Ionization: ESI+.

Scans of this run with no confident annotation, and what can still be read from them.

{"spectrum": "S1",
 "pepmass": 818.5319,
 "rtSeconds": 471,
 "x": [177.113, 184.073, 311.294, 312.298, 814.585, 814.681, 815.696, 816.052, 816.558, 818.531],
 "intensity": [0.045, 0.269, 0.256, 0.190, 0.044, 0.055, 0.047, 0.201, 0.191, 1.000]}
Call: Ion formula probably C46H77NO9P+. This scan alone may not settle the call.

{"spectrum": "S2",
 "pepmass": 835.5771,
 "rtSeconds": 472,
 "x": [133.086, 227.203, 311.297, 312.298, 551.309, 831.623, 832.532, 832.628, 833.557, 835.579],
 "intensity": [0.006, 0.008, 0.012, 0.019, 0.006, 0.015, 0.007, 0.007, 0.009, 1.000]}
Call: Ion formula probably C42H84NaO14+. This ion alone may not settle the call.

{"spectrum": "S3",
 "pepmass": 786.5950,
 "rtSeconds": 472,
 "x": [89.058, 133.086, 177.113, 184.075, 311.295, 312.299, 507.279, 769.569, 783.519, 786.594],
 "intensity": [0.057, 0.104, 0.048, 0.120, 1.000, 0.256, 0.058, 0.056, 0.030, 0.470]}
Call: [M+NH4]+ of C40H80O13; a weak lead is CCCCCCCCCCCCCCCCCC(=O)OCCOCCOCCOCCOCCOCCOCCOCCOCCOCCOCCO or something close to it.
Possible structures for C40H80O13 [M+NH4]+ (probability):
  0.65 CCCCCCCCCCCCCCCCCC(=O)OCCOCCOCCOCCOCCOCCOCCOCCOCCOCCOCCO
  0.35 other
Peak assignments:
  m/z 133.086 C6H13O3+
  m/z 177.113 C8H17O4+
  m/z 184.075 C12H10NO+
  m/z 311.295 C20H39O2+
  m/z 769.569 C40H81O13+ (loss of NH3)
  m/z 786.594 C40H84NO13+ (precursor)

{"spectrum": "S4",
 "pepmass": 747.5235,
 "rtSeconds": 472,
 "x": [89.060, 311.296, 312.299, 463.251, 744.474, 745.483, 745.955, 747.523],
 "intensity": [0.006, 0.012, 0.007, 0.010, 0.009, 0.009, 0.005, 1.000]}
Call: Ion formula probably C38H76NaO12+. This scan alone may not settle the call.

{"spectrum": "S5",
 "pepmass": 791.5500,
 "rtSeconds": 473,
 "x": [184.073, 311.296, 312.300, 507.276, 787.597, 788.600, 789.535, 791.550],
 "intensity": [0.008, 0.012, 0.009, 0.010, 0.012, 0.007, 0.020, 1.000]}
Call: Ion formula probably C41H80N2O10P+. This scan alone may not settle the call.

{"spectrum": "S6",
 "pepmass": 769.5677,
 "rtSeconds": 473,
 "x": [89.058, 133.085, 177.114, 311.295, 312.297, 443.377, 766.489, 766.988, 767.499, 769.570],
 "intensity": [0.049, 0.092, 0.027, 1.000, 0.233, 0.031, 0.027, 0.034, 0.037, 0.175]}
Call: Likely formula C40H80O13 ([M+H]+, ion C40H81O13+). This scan alone may not settle the call.
Possible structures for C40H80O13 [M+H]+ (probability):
  0.38 CCCCCCCCCCCCCCCCCC(=O)OCCOCCOCCOCCOCCOCCOCCOCCOCCOCCOCCO
  0.62 other
Peak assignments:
  m/z 311.295 C20H39O2+
  m/z 769.570 C40H81O13+ (precursor)

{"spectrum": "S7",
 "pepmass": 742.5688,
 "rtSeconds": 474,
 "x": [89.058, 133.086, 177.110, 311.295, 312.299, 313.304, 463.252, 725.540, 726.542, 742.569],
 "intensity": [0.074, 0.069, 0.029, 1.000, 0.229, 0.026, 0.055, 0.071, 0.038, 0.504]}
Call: Ion formula probably C38H80NO12+. This ion alone may not settle the call.
Peak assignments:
  m/z 133.086 C6H13O3+
  m/z 311.295 C20H39O2+
  m/z 725.540 C38H77O12+ (loss of NH3)
  m/z 742.569 C38H80NO12+ (precursor)

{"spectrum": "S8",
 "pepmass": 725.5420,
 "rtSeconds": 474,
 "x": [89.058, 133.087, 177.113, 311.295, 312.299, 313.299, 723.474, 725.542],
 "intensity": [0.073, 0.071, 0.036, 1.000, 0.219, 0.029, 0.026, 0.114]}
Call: Ion formula probably C38H77O12+. This ion alone may not settle the call.
Peak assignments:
  m/z 133.087 C6H13O3+
  m/z 311.295 C20H39O2+
  m/z 725.542 C38H77O12+ (precursor)

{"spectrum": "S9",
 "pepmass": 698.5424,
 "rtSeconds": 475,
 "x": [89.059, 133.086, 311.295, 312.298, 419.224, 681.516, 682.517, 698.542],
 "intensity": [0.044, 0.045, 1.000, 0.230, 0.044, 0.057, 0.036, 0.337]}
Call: Likely CCCCCCCCCCCCCCCCCC(=O)OCCOCCOCCOCCOCCOCCOCCOCCOCCO or a close isomer (C36H72O11, [M+NH4]+). Class: Fatty Acyls.
Possible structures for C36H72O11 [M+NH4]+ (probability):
  0.70 CCCCCCCCCCCCCCCCCC(=O)OCCOCCOCCOCCOCCOCCOCCOCCOCCO
  0.30 other
Peak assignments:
  m/z 89.059 C4H9O2+
  m/z 133.086 C6H13O3+
  m/z 311.295 C20H39O2+
  m/z 681.516 C36H73O11+ (loss of NH3)
  m/z 698.542 C36H76NO11+ (precursor)

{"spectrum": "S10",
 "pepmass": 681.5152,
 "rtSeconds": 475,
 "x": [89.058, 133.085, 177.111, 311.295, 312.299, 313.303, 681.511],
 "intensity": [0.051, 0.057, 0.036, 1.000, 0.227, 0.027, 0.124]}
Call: [M+H]+ of C36H72O11; a weak lead is CCCCCCCCCCCCCCCCCC(=O)OCCOCCOCCOCCOCCOCCOCCOCCOCCO or something close to it. Class: Fatty Acyls.
Possible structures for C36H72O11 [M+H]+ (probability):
  0.68 CCCCCCCCCCCCCCCCCC(=O)OCCOCCOCCOCCOCCOCCOCCOCCOCCO
  0.32 other
Peak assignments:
  m/z 133.085 C6H13O3+
  m/z 311.295 C20H39O2+
  m/z 681.511 C36H73O11+ (precursor)

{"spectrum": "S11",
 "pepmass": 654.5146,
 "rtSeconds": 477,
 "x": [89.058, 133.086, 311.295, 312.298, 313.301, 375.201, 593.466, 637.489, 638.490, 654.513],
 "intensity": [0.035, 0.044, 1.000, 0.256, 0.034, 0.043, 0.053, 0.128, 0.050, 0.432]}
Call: Ion formula probably C34H72NO10+. This ion alone may not settle the call.
Peak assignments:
  m/z 311.295 C20H39O2+
  m/z 637.489 C34H69O10+ (loss of NH3)
  m/z 654.513 C34H72NO10+ (precursor)

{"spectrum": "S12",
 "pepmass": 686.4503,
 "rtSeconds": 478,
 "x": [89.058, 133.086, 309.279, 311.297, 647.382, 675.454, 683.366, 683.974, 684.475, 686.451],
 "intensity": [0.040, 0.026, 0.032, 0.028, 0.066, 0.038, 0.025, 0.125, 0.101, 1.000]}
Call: Small ions: 133.086 C6H13O3+. Formula: undetermined. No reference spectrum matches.

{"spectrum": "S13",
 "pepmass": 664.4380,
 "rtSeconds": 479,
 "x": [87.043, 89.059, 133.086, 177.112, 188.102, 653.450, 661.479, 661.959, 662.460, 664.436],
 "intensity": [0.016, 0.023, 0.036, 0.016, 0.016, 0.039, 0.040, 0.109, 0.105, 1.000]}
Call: Small ions: 133.086 C6H13O3+, 89.059 C4H9O2+. Formula: undetermined. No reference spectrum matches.

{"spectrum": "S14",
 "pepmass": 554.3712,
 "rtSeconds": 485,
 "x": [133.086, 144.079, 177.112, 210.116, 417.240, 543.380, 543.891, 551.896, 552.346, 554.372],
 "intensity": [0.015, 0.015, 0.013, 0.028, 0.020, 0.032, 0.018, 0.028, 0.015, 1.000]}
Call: Ion formula probably C30H52NO8+. This spectrum alone may not be enough to confirm it.

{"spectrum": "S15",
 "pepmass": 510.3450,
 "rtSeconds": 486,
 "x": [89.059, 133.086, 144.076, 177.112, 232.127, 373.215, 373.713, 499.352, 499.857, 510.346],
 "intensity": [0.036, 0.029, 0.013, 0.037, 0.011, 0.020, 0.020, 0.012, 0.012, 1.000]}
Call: Ion formula probably C25H54NO5P2+. This scan alone may not settle the call.

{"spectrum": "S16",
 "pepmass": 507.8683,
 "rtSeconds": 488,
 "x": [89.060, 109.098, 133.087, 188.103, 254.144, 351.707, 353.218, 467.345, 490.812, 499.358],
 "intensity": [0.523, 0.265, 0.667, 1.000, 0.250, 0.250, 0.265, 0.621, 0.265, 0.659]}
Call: Small ions: 89.060 C4H9O2+. Formula: undetermined. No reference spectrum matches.

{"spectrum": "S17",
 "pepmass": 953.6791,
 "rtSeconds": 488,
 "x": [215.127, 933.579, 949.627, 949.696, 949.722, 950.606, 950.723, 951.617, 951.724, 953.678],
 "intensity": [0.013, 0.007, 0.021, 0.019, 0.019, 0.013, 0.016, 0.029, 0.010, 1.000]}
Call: Ion formula probably C48H98NaO16+. This ion alone may not settle the call.

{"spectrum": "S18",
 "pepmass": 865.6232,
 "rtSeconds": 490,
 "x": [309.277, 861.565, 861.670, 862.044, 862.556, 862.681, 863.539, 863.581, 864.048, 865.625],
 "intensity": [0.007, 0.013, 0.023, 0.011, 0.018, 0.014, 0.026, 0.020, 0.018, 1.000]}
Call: Ion formula probably C44H90NaO14+. This ion alone may not settle the call.

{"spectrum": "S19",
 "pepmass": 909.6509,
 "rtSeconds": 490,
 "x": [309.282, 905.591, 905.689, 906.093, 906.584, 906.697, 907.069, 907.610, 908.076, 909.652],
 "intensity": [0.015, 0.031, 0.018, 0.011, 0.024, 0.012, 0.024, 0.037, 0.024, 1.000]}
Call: Ion formula probably C46H94NaO15+. This ion alone may not settle the call.

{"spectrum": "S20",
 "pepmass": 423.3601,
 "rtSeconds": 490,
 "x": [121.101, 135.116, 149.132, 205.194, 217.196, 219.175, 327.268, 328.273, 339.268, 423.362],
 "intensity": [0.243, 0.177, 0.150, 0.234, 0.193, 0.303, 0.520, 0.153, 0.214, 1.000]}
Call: Likely formula C30H46O ([M+H]+, ion C30H47O+).
Peak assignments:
  m/z 121.101 C9H13+
  m/z 135.116 C10H15+
  m/z 149.132 C11H17+
  m/z 205.194 C15H25+
  m/z 219.175 C15H23O+
  m/z 327.268 C23H35O+ (loss of C7H12)
  m/z 339.268 C24H35O+ (loss of C6H12)
  m/z 423.362 C30H47O+ (precursor)

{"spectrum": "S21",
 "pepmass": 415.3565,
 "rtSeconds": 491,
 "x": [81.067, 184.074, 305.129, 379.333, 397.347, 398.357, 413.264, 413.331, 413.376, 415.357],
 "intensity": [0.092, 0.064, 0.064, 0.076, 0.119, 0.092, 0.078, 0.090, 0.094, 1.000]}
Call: Neutral losses: H2O to 397.347. Formula: undetermined. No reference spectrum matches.

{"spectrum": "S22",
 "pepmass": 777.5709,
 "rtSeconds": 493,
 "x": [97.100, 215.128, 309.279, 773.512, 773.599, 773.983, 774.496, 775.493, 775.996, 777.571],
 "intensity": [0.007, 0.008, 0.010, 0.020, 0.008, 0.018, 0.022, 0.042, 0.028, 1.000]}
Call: Ion formula probably C40H82NaO12+. This ion alone may not settle the call.

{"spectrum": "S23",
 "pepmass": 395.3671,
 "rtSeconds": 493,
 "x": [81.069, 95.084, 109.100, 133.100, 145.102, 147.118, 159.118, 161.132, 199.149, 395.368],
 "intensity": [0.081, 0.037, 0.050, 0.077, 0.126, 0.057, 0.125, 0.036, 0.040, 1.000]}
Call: The ion is C29H47+. This scan alone may not settle the call.
Peak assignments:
  m/z 109.100 C8H13+
  m/z 145.102 C11H13+
  m/z 147.118 C11H15+
  m/z 159.118 C12H15+
  m/z 161.132 C12H17+
  m/z 199.149 C15H19+ (loss of C14H28)
  m/z 395.368 C29H47+ (precursor)

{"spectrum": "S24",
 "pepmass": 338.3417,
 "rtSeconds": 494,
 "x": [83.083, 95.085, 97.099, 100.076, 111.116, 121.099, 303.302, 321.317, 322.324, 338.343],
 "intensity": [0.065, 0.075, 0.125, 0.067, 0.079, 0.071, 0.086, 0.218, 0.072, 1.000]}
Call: The ion is C22H44NO+.

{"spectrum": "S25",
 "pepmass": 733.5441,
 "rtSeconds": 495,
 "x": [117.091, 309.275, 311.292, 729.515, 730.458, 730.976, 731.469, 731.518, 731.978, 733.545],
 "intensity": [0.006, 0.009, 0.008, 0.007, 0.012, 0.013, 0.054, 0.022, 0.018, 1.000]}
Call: Ion formula probably C38H78NaO11+. This ion alone may not settle the call.

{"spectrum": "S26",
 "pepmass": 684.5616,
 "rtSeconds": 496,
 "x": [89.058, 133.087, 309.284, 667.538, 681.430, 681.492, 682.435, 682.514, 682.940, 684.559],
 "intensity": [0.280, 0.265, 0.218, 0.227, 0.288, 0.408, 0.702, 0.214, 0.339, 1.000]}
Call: Ion formula probably C36H78NO10+. Much of the strong signal is not assigned to this ion.

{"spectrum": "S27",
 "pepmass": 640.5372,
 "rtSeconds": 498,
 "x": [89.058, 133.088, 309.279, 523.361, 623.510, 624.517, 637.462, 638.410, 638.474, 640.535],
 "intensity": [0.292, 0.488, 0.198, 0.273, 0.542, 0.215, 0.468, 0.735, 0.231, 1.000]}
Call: Ion formula probably C34H74NO9+. This scan alone may not settle the call. Much of the strong signal is not assigned to this ion.

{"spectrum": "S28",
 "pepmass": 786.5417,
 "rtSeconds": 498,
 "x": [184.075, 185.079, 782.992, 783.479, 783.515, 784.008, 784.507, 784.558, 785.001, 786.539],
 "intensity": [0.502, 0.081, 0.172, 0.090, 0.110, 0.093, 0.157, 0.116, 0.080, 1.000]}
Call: Ion formula probably C46H77NO7P+. This scan alone may not settle the call.

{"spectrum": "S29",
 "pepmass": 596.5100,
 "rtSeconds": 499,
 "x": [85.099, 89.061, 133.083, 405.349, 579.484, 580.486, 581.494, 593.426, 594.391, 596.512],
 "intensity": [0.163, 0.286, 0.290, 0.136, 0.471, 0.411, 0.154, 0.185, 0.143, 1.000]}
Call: Ion formula probably C32H70NO8+.

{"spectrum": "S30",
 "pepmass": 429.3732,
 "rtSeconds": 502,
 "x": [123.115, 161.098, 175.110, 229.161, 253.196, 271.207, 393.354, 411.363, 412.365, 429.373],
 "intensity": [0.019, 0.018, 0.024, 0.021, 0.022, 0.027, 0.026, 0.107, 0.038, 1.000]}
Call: The ion is C29H49O2+.

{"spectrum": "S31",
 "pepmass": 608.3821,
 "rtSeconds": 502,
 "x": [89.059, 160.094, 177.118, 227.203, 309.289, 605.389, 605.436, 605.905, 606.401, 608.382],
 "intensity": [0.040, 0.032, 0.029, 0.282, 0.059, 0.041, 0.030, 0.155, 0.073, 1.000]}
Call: Small ions: 89.059 C4H9O2+. Formula: undetermined. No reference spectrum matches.

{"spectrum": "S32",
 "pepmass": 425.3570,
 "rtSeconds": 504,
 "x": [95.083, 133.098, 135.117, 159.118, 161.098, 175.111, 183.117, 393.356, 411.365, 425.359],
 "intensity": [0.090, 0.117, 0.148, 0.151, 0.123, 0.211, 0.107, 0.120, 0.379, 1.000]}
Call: Small ions: 135.117 C10H15+. Formula: undetermined. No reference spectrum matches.

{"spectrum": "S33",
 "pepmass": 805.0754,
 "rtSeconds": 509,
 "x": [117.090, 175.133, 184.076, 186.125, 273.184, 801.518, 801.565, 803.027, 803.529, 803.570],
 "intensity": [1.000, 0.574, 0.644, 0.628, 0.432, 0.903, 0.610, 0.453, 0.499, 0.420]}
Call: Formula: undetermined. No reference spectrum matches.

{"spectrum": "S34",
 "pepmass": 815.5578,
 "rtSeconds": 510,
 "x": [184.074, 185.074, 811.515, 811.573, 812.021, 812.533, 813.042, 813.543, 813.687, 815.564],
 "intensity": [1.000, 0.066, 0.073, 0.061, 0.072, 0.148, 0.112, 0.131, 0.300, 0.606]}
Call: Ion formula probably C42H82NNaO10P+. The selected precursor is its M+1 isotope peak.
